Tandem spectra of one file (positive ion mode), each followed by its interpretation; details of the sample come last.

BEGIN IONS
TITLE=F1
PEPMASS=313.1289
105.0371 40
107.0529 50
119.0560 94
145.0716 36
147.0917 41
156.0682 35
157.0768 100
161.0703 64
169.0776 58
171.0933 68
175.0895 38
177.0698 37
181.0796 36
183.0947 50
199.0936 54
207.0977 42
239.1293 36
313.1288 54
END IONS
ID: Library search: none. No confident formula. It comes off at 58 s.

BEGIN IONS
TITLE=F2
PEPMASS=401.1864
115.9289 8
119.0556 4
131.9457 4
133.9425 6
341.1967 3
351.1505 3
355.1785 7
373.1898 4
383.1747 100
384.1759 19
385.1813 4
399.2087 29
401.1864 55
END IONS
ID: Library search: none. Formula candidates: C25H25N2O3+ (score 0.87, explains 30%); C17H29N4O5S+ (score 0.12, explains 35%). The first would be C25H24N2O3 as [M+H]+. Under C25H25N2O3+: fragments: 383.1747 C25H23N2O2+, 373.1898 C24H25N2O2+. Mass differences fit H2O to 383.1747. It comes off at 88 s.

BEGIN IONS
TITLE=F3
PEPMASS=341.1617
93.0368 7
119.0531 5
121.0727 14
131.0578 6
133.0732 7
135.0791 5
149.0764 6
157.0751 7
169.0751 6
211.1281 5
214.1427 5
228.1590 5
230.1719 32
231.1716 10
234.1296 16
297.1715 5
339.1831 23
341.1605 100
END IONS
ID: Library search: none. No confident formula. Mass differences fit CO2 to 297.1715. It comes off at 97 s.

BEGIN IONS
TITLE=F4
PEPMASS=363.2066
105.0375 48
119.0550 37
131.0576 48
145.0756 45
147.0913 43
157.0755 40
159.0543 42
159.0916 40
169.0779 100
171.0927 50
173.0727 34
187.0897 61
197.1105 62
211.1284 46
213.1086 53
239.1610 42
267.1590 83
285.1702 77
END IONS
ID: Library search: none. No confident formula. Fragments with one fitting formula: 159.0916 C10H11N2+, 157.0755 C10H9N2+, 145.0756 C9H9N2+. It comes off at 214 s.

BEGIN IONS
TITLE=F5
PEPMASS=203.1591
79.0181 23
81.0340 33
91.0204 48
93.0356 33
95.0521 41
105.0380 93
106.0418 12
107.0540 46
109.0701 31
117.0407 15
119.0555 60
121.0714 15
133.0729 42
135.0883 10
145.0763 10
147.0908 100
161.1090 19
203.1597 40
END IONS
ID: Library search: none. No confident formula. It comes off at 300 s.

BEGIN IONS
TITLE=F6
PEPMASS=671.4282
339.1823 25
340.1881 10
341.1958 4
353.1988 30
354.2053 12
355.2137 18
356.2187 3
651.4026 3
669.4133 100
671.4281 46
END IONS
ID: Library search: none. Formula candidates: C38H59N2O8+ (score 0.24, explains 86%). It comes off at 442 s.

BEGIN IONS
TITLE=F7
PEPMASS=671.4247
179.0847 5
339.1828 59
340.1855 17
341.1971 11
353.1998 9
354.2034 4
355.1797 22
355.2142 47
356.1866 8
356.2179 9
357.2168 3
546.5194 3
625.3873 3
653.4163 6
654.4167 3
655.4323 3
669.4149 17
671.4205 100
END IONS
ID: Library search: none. Formula candidates: C33H59N4O10+ (score 0.11, explains 71%). It comes off at 467 s.

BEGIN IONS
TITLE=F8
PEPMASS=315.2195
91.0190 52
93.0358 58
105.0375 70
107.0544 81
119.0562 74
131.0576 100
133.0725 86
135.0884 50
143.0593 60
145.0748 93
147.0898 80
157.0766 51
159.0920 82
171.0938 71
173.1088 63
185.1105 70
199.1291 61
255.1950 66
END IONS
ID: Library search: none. No confident formula. Fragments with one fitting formula: 159.0920 C10H11N2+. It comes off at 468 s.

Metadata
Species: Sarcophyton glaucum
MS platform: maXis
Run details: setting: Wonder Channel; method: C18 reverse phase, ESI positive, maXis; material: soft coral crude extract; latitude and longitude as deposited: 7.18 N, 134.36 E; extract: dichloromethane-methanol (1:1); strain: S. glaucum clade F
Project: Sarcophyton coral samples from Palau
